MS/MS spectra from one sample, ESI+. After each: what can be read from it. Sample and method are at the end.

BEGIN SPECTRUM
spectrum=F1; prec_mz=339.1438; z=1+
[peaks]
#1 109.0648 26% = C7H9O+
#2 124.0758 57%
#3 145.1013 29%
#4 157.1013 30% = C12H13+
#5 159.0805 29% = C11H11O+
#6 173.0963 33% = C12H13O+
#7 177.0910 25% = C11H13O2+
#8 187.1121 34% = C13H15O+
#9 189.0909 28% = C12H13O2+
#10 201.0908 35% = C13H13O2+
#11 203.1064 25% = C13H15O2+
#12 215.1067 44% = C14H15O2+
#13 229.1221 35% = C15H17O2+
#14 257.1172 44% = C16H17O3+ (CH6O4 lost)
#15 275.1305 48%
#16 276.1252 25%
#17 293.1451 29%
#18 303.1263 58%
#19 304.1203 32%
#20 307.1297 61%
#21 321.1416 100%
#22 322.1311 63%
END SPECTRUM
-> Likely formula C17H22O7 ([M+H]+, ion C17H23O7+). It comes off at 236 s.

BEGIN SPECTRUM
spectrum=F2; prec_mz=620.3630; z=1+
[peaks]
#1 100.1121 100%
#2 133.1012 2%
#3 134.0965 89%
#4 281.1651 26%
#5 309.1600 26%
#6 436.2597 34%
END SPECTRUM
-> Tentative composition C30H54NO12+. A better scan would help confirm this. It comes off at 538 s.

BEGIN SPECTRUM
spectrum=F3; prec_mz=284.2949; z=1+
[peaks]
#1 81.0701 3% = C6H9+
#2 88.0759 4% = C4H10NO+
#3 93.0699 2% = C7H9+
#4 95.0857 4% = C7H11+
#5 107.0854 3% = C8H11+
#6 109.1012 3% = C8H13+
#7 121.1012 3% = C9H13+
#8 123.1170 2% = C9H15+
#9 133.1014 2%
#10 135.1169 2% = C10H15+
#11 137.0960 2%
#12 147.1171 2%
#13 159.1171 2%
#14 189.1272 2%
#15 189.1639 2%
#16 217.1586 2%
#17 235.1696 4%
#18 239.2372 15% = C16H31O+ (C2H7N lost)
#19 249.1850 2%
#20 252.1969 2%
#21 267.1961 2%
#22 284.2949 100% = C18H38NO+ (precursor)
END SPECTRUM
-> Tentative composition C18H38NO+. It comes off at 584 s.

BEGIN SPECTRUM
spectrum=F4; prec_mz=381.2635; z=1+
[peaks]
#1 79.0545 35% = C6H7+
#2 81.0701 88% = C6H9+
#3 91.0543 45% = C7H7+
#4 93.0699 36% = C7H9+
#5 95.0492 16% = C6H7O+
#6 95.0856 60% = C7H11+
#7 97.0649 27% = C6H9O+
#8 105.0699 79% = C8H9+
#9 107.0855 40% = C8H11+
#10 109.0648 26% = C7H9O+
#11 109.1012 28% = C8H13+
#12 119.0856 57% = C9H11+
#13 121.1012 42% = C9H13+
#14 123.0805 16% = C8H11O+
#15 123.1168 16% = C9H15+
#16 133.1012 22%
#17 145.1012 23%
#18 147.1169 100% = C11H15+
#19 159.1172 18% = C12H15+
#20 307.1062 16%
#21 325.1185 93%
#22 381.2587 20%
END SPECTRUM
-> Likely formula C22H36O5 ([M+H]+, ion C22H37O5+). It comes off at 586 s.

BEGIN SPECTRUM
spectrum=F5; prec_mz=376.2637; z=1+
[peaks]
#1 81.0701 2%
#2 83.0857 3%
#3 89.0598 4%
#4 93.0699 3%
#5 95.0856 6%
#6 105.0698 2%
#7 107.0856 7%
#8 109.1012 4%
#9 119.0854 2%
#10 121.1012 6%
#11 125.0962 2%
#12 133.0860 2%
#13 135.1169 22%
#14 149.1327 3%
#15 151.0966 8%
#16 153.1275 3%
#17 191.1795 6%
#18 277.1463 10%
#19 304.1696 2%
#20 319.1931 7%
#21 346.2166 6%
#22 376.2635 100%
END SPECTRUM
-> Small ions: 153.1275 C10H17O+, 151.0966 C6H15O4+, 149.1327 C11H17+, 135.1169 C10H15+, 125.0962 C8H13O+, 121.1012 C9H13+, 119.0854 C9H11+, 109.1012 C8H13+, 107.0856 C8H11+, 105.0698 C8H9+, 95.0856 C7H11+, 93.0699 C7H9+, 89.0598 C4H9O2+, 83.0857 C6H11+, 81.0701 C6H9+. Formula: undetermined. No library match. It comes off at 587 s.

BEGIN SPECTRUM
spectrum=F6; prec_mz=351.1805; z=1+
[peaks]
#1 81.0701 40% = C6H9+
#2 93.0700 37% = C7H9+
#3 95.0856 59% = C7H11+
#4 105.0699 50% = C8H9+
#5 107.0856 46% = C8H11+
#6 109.1013 51% = C8H13+
#7 119.0856 51% = C9H11+
#8 121.1013 47% = C9H13+
#9 127.1118 65% = C8H15O+
#10 131.0857 42% = C10H11+
#11 133.1013 49%
#12 135.0805 43% = C9H11O+
#13 145.1013 79%
#14 147.1169 43% = C11H15+
#15 155.1067 43% = C9H15O2+
#16 157.1014 39% = C12H13+
#17 159.1170 53% = C12H15+
#18 163.1119 81% = C11H15O+
#19 185.1325 46% = C14H17+
#20 203.1434 43% = C14H19O+
#21 247.1696 89% = C16H23O2+
#22 333.2443 100%
END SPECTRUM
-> Likely formula C19H26O6 ([M+H]+, ion C19H27O6+). It comes off at 600 s.

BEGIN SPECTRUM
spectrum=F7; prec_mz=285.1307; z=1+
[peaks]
#1 81.0701 3%
#2 95.0857 2%
#3 169.1013 2%
#4 183.1168 3%
#5 185.1326 3%
#6 197.1327 2%
#7 211.0577 4% = C14H11S+ (C4H10O lost)
#8 211.1485 2%
#9 212.0656 4%
#10 225.0735 21% = C15H13S+ (C3H8O lost)
#11 225.1639 5% = C17H21+ (COS lost)
#12 226.0813 7%
#13 227.1430 3%
#14 239.0891 23% = C16H15S+ (C2H6O lost)
#15 239.1801 4%
#16 243.1747 4%
#17 249.1641 2%
#18 253.1265 4%
#19 267.1747 11%
#20 268.1283 100% = C18H20S+•
#21 285.1311 99% = C18H21OS+ (precursor)
END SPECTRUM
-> Tentative composition C18H21OS+. It comes off at 630 s.

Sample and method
Source given for the study: environmental samples
Mass spectrometer: Q Exactive
Study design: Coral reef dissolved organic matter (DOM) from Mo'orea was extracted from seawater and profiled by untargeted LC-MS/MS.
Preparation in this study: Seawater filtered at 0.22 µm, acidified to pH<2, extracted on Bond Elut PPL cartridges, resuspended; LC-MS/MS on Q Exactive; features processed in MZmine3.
Setting: coral reef, Mo'orea
Method: Q Exactive LC-MS/MS, PPL extract
Material: seawater DOM (PPL extract)
Study: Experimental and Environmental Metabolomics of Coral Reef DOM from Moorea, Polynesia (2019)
